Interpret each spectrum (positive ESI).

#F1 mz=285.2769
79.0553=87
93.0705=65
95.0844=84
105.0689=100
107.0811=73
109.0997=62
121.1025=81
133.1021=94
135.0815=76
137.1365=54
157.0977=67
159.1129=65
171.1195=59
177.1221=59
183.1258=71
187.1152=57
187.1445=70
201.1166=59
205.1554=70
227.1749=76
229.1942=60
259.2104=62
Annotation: Ion formula probably C18H37O2+. A better scan would help confirm this. Much of the strong signal is not assigned to this ion. Retention time: 555 s.

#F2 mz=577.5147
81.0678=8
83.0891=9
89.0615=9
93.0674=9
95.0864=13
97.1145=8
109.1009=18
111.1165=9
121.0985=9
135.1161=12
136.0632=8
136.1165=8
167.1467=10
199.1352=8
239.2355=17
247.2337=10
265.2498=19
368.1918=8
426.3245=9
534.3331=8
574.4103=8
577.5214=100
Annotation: Ion formula probably C37H69O4+. A better scan would help confirm this. Retention time: 555 s.

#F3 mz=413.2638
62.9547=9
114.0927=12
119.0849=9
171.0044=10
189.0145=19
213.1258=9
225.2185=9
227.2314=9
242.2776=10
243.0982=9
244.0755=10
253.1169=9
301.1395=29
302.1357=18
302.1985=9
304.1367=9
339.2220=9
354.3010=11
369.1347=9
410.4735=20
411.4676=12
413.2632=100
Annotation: Composition C24H38NaO4+; not identified further. A better scan would help confirm this. Retention time: 566 s.

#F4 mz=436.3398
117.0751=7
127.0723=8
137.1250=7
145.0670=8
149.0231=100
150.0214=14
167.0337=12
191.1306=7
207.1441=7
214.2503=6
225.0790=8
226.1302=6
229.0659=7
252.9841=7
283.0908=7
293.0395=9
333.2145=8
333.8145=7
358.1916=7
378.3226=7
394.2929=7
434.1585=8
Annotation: Ion formula probably C26H46NO4+. A better scan would help confirm this. Retention time: 568 s.
Candidates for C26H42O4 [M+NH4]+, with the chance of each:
  Diisononyl phthalate, CC(C)CCCCCCOC(=O)c1ccccc1C(=O)OCCCCCCC(C)C 0.17
  Dinonyl phthalate, CCCCCCCCCOC(=O)c1ccccc1C(=O)OCCCCCCCCC 0.06
  Octyl decyl phthalate, CCCCCCCCCCOC(=O)c1ccccc1C(=O)OCCCCCCCC 0.05
  something else 0.72
Fragment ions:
  149.0231: C8H5O3+
  167.0337: C8H7O4+
  394.2929: C23H40NO4+ loss of C3H6

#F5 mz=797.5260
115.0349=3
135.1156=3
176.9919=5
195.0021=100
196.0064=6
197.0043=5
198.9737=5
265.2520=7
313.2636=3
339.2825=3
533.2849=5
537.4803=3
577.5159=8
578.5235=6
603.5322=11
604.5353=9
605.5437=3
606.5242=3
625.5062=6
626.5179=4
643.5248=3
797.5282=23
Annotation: Likely formula C42H79O10P ([M+Na]+, ion C42H79NaO10P+). Likely class: Glycerophospholipids. Retention time: 569 s.
Fragment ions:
  176.9919: C3H7NaO5P+
  195.0021: C3H9NaO6P+
  797.5282: C42H79NaO10P+ (precursor)

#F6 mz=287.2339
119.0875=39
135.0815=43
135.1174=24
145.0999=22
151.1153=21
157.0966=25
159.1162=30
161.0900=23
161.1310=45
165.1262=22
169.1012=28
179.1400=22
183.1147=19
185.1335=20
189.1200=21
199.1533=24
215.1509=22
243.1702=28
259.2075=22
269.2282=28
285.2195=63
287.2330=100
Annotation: Formula candidates: C15H31N2O3+ (score 0.21, explains 59%); C20H31O+ (score 0.12, explains 58%). Retention time: 569 s.

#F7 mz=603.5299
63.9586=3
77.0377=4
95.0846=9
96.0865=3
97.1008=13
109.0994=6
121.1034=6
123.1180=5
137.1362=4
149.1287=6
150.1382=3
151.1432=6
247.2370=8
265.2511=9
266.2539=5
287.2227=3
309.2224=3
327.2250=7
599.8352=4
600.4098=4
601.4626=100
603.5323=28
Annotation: Ion formula probably C39H71O4+. A better scan would help confirm this. Retention time: 575 s.

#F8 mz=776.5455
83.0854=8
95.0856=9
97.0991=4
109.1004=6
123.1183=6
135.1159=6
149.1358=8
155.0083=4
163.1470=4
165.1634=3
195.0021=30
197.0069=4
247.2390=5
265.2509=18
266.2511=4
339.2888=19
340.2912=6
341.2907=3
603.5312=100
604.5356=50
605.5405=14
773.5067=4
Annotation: Ion formula probably C42H80O10P+. Retention time: 576 s.

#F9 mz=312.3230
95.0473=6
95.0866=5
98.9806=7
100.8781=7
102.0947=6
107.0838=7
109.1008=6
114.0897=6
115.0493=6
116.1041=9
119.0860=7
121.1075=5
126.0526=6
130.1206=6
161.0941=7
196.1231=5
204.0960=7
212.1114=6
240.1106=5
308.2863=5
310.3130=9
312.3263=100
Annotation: Ion formula probably C20H42NO+. A better scan would help confirm this. Retention time: 577 s.

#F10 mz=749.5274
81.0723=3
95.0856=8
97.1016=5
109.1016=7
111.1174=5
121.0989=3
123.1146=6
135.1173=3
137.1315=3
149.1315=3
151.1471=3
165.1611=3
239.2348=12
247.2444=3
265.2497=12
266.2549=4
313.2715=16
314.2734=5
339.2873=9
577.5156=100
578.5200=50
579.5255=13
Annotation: Ion formula probably C40H78O10P+. Retention time: 585 s.
Fragment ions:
  95.0856: C7H11+
  97.1016: C7H13+
  109.1016: C8H13+
  111.1174: C8H15+
  239.2348: C16H31O+
  265.2497: C18H33O+
  313.2715: C19H37O3+
  339.2873: C21H39O3+

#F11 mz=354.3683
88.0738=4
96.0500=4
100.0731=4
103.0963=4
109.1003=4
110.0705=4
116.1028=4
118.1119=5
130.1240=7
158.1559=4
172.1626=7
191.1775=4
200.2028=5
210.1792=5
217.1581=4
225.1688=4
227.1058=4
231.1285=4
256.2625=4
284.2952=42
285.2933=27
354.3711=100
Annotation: Low-mass fragments fit 103.0963 C3H11N4+, 88.0738 C4H10NO+. Retention time: 588 s.

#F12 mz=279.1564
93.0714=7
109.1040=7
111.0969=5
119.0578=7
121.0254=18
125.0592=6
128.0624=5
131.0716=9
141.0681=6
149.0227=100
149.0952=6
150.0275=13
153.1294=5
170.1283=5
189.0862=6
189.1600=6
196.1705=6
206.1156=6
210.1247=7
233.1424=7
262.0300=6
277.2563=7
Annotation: Likely formula C16H22O4 ([M+H]+, ion C16H23O4+). Likely class: Benzene and substituted derivatives. Retention time: 594 s.
Fragment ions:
  93.0714: C7H9+ loss of C9H14O4
  125.0592: C7H9O2+ loss of C9H14O2
  131.0716: C6H11O3+ loss of C10H12O
  141.0681: C11H9+ loss of C5H14O4
  149.0227: C8H5O3+ loss of C8H18O
  149.0952: C10H13O+ loss of C6H10O3
  153.1294: C10H17O+ loss of C6H6O3

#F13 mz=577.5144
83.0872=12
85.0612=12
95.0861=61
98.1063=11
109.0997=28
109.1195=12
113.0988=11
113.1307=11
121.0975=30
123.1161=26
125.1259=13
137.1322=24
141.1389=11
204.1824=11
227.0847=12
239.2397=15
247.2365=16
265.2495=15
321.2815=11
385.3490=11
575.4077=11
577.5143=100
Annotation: Ion formula probably C37H69O4+. A better scan would help confirm this. Retention time: 599 s.

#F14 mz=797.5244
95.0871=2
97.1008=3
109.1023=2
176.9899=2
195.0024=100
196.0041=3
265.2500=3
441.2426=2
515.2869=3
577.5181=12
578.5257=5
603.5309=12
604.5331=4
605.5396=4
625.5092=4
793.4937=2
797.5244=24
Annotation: Ion formula probably C42H79NaO10P+. Retention time: 601 s.
Fragment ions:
  195.0024: C3H9NaO6P+
  797.5244: C42H79NaO10P+ (precursor)

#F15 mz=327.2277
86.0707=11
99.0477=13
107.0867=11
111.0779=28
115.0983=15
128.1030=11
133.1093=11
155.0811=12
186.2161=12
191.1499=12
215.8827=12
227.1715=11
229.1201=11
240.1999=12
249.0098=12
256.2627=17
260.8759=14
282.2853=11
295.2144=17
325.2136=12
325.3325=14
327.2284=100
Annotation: Ion formula probably C20H32NaO2+. Another ion of the same compound would help confirm this. Much of the strong signal is not assigned to this ion. Retention time: 604 s.

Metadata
Source given for the study: environmental samples
MS platform: maXis
Preparation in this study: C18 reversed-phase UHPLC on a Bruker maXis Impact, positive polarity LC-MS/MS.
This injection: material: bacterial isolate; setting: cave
Data set: Cave Bacteria Metabolic Profiling
Keywords: Cave Bacteria
